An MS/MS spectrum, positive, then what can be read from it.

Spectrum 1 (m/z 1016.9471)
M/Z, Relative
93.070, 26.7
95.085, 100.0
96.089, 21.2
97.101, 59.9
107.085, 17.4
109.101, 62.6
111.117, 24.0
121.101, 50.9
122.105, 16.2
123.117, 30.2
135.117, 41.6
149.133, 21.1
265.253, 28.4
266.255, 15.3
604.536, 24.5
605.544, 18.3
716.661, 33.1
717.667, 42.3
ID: Best ion formula, uncertain: C65H124NO6+. The selected precursor is its M+2 isotope peak. It comes off at 73.8 min.

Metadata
Species: Homo sapiens
MS platform: LTQ Orbitrap Velos
Study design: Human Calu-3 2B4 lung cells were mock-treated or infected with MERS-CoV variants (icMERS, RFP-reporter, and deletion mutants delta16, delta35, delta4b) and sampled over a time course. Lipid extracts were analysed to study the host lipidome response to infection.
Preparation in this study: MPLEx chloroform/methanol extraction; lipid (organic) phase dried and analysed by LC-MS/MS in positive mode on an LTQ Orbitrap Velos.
Method: lipidomics, positive mode
Treatment: MERS-CoV delta16 mutant infection
Time: 7 hours
Material: Calu-3 2B4 cells
Title: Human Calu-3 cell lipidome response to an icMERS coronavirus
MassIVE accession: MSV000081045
